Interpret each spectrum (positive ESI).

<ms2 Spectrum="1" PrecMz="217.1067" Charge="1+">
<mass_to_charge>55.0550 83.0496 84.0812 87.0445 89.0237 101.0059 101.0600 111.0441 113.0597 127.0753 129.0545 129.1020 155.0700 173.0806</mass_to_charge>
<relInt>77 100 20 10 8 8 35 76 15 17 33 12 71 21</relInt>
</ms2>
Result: Losses from the precursor: C6H10O5 to 55.0550. Low-mass fragments fit 155.0700 C8H11O3+, 129.0545 C6H9O3+, 127.0753 C7H11O2+, 113.0597 C6H9O2+, 111.0441 C6H7O2+, 101.0600 C5H9O2+, 89.0237 C3H5O3+, 87.0445 C4H7O2+, 84.0812 C5H10N+, 83.0496 C5H7O+. Often a marker: 84.0812 (lysine or pipecolate immonium); isomers are possible. Observed at 4.8 min. Collision energy 55.

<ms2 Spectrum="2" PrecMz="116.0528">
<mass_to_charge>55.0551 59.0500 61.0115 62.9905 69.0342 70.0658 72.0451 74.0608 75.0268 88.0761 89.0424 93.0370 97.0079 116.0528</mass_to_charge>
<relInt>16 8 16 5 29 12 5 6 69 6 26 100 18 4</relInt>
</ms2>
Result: Tentative composition C5H10NS+. Observed at 4.5 min. Collision energy 55.

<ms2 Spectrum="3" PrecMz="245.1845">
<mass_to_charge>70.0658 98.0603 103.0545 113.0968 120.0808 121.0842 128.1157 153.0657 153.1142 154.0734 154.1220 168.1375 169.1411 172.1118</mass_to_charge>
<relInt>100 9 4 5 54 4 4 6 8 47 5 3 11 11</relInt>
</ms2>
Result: Low-mass fragments fit 98.0603 C5H8NO+. The spectrum may be mixed. Observed at 4.3 min. Collision energy 55.

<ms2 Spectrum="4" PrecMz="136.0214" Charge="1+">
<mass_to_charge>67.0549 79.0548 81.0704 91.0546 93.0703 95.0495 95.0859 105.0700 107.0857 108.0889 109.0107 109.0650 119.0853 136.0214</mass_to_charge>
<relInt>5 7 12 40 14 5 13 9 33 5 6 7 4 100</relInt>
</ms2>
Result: Tentative composition C7H6NS+. Much of the strong signal is not assigned to this ion. Observed at 4.8 min. Collision energy 55.

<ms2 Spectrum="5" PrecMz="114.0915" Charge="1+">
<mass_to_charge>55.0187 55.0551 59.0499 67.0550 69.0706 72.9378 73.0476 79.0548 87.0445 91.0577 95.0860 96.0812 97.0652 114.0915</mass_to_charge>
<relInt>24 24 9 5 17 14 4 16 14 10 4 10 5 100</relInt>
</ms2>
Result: C6H12NO+; most likely C6H11NO as [M+H]+. No structure assigned. Confidence 0.80. Observed at 4.7 min. Collision energy 55.
Peak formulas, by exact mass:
  55.0187 C3H3O+ (loss of C3H9N)
  55.0551 C4H7+ (loss of C2H5NO)
  59.0499 C3H7O+ (loss of C3H5N)
  67.0550 C5H7+ (loss of CH5NO)
  69.0706 C5H9+ (loss of CH3NO)
  79.0548 C6H7+ (loss of H2O + NH3)
  96.0812 C6H10N+ (loss of H2O)
  97.0652 C6H9O+ (loss of NH3)
  114.0915 C6H12NO+ (precursor)
Ranked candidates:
  Caprolactam, OC1=NCCCCC1 as [M+H]+ (0.07)
  Aminocaproic acid, NCCCCCC(=O)O as [M+H-H2O]+ (0.05)
  other (0.88)

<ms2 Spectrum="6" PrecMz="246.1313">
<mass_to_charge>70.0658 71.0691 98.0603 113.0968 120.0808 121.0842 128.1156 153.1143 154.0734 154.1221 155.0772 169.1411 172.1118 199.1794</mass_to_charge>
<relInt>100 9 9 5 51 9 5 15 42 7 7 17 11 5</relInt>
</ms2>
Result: [M+H]+ of C14H16N2O2; a weak lead is cyclo(L-Phe-D-Pro), O=C1NC(Cc2ccccc2)C(=O)N2CCCC12 or something close to it. What was isolated is the M+1 isotope of that ion. Confidence 0.52. The spectrum may be mixed. Observed at 4.3 min. Collision energy 55.

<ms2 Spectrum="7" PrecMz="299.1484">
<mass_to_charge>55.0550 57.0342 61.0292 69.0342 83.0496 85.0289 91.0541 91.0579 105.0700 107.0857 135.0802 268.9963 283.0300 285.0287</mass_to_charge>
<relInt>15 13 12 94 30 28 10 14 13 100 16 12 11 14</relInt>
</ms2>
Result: C15H23O6+; most likely C15H22O6 as [M+H]+. No structure assigned. Confidence 0.87. Observed at 4.9 min. Collision energy 55.
Peak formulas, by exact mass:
  55.0550 C4H7+
  57.0342 C3H5O+
  61.0292 C2H5O2+
  69.0342 C4H5O+
  83.0496 C5H7O+
  85.0289 C4H5O2+
  91.0541 C7H7+
  105.0700 C8H9+
  107.0857 C8H11+
  135.0802 C9H11O+

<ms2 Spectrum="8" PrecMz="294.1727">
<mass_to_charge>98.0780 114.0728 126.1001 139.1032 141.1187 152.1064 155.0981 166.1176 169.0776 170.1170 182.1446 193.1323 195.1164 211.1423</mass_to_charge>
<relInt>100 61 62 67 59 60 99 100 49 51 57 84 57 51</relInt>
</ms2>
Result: No confident match or formula. Observed at 4.5 min. Collision energy 55.

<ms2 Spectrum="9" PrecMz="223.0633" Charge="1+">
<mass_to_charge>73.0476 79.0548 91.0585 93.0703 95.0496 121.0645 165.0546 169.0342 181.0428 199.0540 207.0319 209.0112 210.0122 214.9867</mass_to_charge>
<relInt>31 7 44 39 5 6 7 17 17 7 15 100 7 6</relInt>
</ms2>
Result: Low-mass fragments fit 121.0645 C8H9O+, 95.0496 C6H7O+, 93.0703 C7H9+. Observed at 4.5 min. Collision energy 55.

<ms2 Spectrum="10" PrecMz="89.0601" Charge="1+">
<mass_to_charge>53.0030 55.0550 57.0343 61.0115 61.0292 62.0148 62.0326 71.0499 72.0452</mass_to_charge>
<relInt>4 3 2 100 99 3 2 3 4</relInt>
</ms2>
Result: The ion is C4H9O2+. Observed at 4.3 min. Collision energy 55.

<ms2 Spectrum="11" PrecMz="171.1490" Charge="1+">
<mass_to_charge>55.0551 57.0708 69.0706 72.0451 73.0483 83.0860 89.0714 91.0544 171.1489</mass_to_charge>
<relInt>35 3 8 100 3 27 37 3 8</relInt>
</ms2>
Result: C9H19N2O+; most likely C9H18N2O as [M+H]+. No structure assigned. Confidence 0.88. Observed at 4.7 min. Collision energy 55.
Peak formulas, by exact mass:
  55.0551 C4H7+
  69.0706 C5H9+
  72.0451 C3H6NO+ (loss of C6H13N)
  83.0860 C6H11+ (loss of C3H8N2O)
  89.0714 C3H9N2O+ (loss of C6H10)
  171.1489 C9H19N2O+ (precursor)
Ranked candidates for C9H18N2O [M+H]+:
  3-Cyclohexyl-1,1-dimethylurea, CN(C)C(=O)NC1CCCCC1 (0.27)
  other (0.73)

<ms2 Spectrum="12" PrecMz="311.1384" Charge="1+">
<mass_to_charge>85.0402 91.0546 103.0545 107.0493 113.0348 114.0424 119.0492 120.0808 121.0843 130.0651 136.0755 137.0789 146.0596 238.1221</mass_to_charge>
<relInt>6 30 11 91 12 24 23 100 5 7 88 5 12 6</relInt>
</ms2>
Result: Likely cyclo(L-Tyr-Phe), O=C1NC(Cc2ccc(O)cc2)C(=O)NC1Cc1ccccc1 or a close isomer (C18H18N2O3, [M+H]+). Confidence 0.74. Observed at 4.6 min. Collision energy 55.
Peak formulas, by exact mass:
  85.0402 C3H5N2O+
  91.0546 C7H7+
  103.0545 C8H7+
  107.0493 C7H7O+
  113.0348 C4H5N2O2+
  119.0492 C8H7O+
  120.0808 C8H10N+
  130.0651 C9H8N+
  136.0755 C8H10NO+
  146.0596 C9H8NO+
  238.1221 C16H16NO+ (loss of C2H3NO2)
Ranked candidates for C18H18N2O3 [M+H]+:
  cyclo(L-Tyr-Phe), O=C1NC(Cc2ccc(O)cc2)C(=O)NC1Cc1ccccc1 (0.74)
  other (0.26)

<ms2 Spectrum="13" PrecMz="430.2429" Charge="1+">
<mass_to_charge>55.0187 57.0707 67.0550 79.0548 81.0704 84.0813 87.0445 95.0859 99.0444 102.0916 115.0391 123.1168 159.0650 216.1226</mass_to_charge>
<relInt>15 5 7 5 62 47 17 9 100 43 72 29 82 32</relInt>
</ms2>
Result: Likely COC(=O)CCC(=O)OCCN1C(C)(C)CC(OC(=O)CCC(=O)OC)CC1(C)C (C21H35NO8, [M+H]+). Confidence 0.74. Observed at 4.4 min. Collision energy 55.
Peak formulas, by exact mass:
  55.0187 C3H3O+
  57.0707 C4H9+
  67.0550 C5H7+
  79.0548 C6H7+
  81.0704 C6H9+
  84.0813 C5H10N+ tetrahydropyridinium (piperidine type)
  87.0445 C4H7O2+ (piece *CCC(=O)OC)
  95.0859 C7H11+
  99.0444 C5H7O2+
  102.0916 C5H12NO+
  115.0391 C5H7O3+ (piece *C(=O)CCC(=O)OC)
  123.1168 C9H15+
  159.0650 C7H11O4+ (piece *CCOC(=O)CCC(=O)OC)
  216.1226 C10H18NO4+
Ranked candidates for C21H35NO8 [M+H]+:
  COC(=O)CCC(=O)OCCN1C(C)(C)CC(OC(=O)CCC(=O)OC)CC1(C)C (0.74)
  other (0.26)

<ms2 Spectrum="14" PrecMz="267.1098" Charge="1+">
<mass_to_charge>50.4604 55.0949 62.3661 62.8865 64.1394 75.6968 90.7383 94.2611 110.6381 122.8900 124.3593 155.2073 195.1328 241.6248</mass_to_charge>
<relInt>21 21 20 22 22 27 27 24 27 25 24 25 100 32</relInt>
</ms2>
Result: The ion is C14H16N2NaO2+. This ion alone may not settle the call. Much of the strong signal is not assigned to this ion. Observed at 4.4 min. Collision energy 55.

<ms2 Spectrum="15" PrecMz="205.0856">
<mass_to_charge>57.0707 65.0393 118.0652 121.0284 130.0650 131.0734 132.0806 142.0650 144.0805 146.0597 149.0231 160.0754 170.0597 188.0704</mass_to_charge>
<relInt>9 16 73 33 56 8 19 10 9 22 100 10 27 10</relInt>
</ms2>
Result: The ion is C12H13O3+. Much of the strong signal is not assigned to this ion. Observed at 4.7 min. Collision energy 55.

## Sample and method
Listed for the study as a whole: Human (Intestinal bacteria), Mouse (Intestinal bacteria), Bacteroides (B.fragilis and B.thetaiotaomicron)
Mass spectrometer: Thermo Q-Exactive HF
Material: culture medium supernatant
Treatment: 13C-labelled inulin tracer
Method: Fmoc-derivatization-LC-HRMS
Time: 24 h
Data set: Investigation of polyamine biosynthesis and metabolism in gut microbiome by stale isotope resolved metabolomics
